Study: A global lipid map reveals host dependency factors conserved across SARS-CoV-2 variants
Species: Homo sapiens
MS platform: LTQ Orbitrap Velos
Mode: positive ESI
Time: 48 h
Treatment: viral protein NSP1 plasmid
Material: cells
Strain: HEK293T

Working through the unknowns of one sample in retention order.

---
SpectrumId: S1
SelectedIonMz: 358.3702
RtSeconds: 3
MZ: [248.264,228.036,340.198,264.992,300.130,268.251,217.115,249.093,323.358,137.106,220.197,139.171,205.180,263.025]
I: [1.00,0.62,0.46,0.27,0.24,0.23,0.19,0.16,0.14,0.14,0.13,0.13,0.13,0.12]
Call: Best ion formula, uncertain: C22H48NO2+. This scan alone may not settle the call. Much of the strong signal is not assigned to this ion.

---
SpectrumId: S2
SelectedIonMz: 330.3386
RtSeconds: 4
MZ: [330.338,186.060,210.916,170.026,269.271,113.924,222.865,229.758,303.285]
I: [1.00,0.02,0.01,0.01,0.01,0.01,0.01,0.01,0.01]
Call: Best ion formula, uncertain: C20H44NO2+.

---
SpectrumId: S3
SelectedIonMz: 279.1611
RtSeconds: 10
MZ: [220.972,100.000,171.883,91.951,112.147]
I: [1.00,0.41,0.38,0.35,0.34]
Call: Best ion formula, uncertain: C16H23O4+. This scan alone may not settle the call.

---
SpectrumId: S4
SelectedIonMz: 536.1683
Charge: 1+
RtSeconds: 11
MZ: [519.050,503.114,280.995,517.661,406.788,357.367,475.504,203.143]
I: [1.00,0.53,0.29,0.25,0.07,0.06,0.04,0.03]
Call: Reads as siloxane background ion. This scan alone may not settle the call. Estimated probability 0.93.

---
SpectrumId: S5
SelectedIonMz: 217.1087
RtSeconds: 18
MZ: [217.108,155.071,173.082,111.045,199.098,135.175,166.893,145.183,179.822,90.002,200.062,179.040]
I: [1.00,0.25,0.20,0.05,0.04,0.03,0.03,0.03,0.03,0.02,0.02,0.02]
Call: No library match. Formula candidates: C10H17O5+, score 0.85. Top candidate: [M+H]+ of C10H16O5. Under C10H17O5+: peaks explained: 199.098 C10H15O4+, 173.082 C8H13O4+, 155.071 C8H11O3+, 111.045 C6H7O2+. Neutral losses: H2O to 199.098.

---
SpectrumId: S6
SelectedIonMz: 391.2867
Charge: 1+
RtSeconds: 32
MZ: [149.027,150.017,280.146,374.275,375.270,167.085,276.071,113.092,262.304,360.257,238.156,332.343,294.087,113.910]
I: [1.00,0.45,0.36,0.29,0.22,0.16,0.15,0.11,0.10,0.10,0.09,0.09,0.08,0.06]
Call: Best ion formula, uncertain: C24H39O4+. This scan alone may not settle the call. Much of the strong signal is not assigned to this ion.

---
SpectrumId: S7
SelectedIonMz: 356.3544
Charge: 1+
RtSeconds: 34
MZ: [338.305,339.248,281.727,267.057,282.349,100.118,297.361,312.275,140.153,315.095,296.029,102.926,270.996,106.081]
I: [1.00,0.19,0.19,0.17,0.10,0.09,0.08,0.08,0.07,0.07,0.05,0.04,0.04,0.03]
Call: The ion is C22H46NO2+. Much of the strong signal is not assigned to this ion.

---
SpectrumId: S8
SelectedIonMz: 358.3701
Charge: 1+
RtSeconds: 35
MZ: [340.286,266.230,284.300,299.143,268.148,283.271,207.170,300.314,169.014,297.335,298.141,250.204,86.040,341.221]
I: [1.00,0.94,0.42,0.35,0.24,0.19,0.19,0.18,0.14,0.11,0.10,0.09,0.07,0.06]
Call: Best ion formula, uncertain: C22H48NO2+. Much of the strong signal is not assigned to this ion.

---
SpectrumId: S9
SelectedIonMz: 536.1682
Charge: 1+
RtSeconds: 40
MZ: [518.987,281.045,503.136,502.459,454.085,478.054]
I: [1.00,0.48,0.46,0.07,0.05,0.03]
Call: Reads as siloxane background ion. This scan alone may not settle the call. Estimated probability 0.93.

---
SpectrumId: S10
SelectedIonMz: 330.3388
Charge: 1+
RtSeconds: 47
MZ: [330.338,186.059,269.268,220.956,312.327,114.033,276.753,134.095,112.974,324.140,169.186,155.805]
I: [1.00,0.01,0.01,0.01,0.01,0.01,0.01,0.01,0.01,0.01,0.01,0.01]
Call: Best ion formula, uncertain: C20H44NO2+. This scan alone may not settle the call.

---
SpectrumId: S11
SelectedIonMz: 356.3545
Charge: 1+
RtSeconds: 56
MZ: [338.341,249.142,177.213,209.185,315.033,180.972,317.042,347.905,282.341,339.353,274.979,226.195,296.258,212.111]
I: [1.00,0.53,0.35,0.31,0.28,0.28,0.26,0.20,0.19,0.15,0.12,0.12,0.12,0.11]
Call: Best ion formula, uncertain: C22H46NO2+. Much of the strong signal is not assigned to this ion.

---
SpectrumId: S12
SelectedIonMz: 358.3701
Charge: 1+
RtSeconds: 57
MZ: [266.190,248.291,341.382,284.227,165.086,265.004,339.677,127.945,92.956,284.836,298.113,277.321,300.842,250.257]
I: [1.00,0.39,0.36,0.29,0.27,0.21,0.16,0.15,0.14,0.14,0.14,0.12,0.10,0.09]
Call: Best ion formula, uncertain: C22H48NO2+. Much of the strong signal is not assigned to this ion.

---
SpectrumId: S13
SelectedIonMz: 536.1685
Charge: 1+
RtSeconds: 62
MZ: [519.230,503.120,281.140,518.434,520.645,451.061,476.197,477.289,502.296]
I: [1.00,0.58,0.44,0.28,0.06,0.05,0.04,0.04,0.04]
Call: Reads as siloxane background ion. This scan alone may not settle the call. Estimated probability 0.93.

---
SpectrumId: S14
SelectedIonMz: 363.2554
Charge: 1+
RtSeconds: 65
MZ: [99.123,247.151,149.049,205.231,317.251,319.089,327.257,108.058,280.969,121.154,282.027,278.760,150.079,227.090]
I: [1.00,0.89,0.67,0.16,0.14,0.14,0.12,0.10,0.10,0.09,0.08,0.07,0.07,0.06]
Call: Best ion formula, uncertain: C22H35O4+. This scan alone may not settle the call. Much of the strong signal is not assigned to this ion.

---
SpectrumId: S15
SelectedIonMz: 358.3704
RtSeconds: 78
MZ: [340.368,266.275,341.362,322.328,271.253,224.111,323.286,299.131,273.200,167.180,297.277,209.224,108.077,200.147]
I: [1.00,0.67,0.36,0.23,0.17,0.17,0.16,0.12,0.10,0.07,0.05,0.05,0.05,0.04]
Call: Best ion formula, uncertain: C22H48NO2+. Much of the strong signal is not assigned to this ion.

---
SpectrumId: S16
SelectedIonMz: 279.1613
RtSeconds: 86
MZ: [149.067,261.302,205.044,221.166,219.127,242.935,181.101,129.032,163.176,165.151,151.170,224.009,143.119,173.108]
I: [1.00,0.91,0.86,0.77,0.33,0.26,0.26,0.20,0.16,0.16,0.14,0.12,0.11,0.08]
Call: Best ion formula, uncertain: C16H23O4+. This scan alone may not settle the call. Much of the strong signal is not assigned to this ion.

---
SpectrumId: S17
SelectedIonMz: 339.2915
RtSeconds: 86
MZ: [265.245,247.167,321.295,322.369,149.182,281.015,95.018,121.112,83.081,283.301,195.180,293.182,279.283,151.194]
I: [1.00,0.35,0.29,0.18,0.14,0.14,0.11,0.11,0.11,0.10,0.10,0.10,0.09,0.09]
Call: Best ion formula, uncertain: C21H39O3+. This scan alone may not settle the call. Much of the strong signal is not assigned to this ion.

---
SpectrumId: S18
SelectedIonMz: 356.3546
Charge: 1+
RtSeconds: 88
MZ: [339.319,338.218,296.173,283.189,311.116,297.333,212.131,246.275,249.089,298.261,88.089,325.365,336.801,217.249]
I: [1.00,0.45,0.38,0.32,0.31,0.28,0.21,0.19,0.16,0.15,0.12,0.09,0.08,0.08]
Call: Best ion formula, uncertain: C22H46NO2+. Much of the strong signal is not assigned to this ion.

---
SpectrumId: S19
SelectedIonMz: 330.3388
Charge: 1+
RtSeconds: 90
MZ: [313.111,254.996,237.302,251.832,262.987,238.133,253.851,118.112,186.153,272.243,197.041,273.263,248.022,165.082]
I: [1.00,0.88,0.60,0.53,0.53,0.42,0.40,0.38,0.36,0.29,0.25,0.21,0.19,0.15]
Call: Best ion formula, uncertain: C20H44NO2+. This scan alone may not settle the call. Much of the strong signal is not assigned to this ion.

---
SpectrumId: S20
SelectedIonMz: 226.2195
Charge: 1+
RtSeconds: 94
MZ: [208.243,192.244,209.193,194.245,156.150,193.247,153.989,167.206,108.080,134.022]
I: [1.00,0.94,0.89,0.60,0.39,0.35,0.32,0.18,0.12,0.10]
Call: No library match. No formula scored well. Neutral losses: NH3 to 209.193.

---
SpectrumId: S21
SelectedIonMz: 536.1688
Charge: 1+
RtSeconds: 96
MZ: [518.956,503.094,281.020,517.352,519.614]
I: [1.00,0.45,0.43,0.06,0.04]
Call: Reads as siloxane background ion. This scan alone may not settle the call. Estimated probability 0.93.

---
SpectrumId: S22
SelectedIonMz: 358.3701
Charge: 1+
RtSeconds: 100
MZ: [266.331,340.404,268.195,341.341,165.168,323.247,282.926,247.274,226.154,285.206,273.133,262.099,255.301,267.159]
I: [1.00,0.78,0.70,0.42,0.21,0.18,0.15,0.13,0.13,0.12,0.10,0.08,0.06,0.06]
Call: Best ion formula, uncertain: C22H48NO2+. Much of the strong signal is not assigned to this ion.

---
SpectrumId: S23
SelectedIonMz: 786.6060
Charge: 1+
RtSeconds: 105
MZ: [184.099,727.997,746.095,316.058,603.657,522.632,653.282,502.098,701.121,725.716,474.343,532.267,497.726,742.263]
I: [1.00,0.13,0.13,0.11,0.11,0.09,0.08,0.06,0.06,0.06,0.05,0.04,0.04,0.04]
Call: A weak lead: PC 36:2, C44H85NO8P, [M]+. Estimated probability 0.60.
Peaks:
- 184.099: C9H14NO3+

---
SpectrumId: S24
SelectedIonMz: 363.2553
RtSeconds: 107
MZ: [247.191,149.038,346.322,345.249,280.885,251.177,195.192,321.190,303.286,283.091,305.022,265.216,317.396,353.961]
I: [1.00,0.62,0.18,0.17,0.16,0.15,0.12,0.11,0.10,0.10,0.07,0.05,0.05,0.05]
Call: The ion is C22H35O4+. This scan alone may not settle the call.

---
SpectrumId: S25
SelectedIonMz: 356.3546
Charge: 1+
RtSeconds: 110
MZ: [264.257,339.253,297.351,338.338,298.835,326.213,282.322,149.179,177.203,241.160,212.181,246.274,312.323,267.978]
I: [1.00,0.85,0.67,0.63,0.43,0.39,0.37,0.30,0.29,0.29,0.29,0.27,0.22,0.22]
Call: Best ion formula, uncertain: C22H46NO2+. This scan alone may not settle the call. Much of the strong signal is not assigned to this ion.

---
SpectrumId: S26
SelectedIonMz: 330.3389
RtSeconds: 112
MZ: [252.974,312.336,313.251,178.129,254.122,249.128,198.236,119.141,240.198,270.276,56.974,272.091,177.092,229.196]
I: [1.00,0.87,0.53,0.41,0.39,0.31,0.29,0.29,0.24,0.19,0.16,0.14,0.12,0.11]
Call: Best ion formula, uncertain: C20H44NO2+. This scan alone may not settle the call. Much of the strong signal is not assigned to this ion.

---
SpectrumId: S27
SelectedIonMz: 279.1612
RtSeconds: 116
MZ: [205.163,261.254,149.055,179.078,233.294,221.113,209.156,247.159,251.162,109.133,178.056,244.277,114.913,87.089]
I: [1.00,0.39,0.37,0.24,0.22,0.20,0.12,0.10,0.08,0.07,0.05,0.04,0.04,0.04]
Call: Best ion formula, uncertain: C16H23O4+. This scan alone may not settle the call. Much of the strong signal is not assigned to this ion.

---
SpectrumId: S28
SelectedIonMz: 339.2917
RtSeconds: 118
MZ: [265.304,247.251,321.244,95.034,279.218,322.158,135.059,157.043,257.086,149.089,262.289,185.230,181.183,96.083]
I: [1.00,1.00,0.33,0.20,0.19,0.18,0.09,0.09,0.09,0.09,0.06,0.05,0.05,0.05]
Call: Best ion formula, uncertain: C21H39O3+. This scan alone may not settle the call. Much of the strong signal is not assigned to this ion.

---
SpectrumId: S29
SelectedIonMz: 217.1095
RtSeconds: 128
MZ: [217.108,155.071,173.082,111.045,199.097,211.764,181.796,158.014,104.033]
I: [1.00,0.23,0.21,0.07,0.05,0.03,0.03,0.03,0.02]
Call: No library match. No formula scored well. Small ions: 173.082 C8H13O4+, 155.071 C8H11O3+.
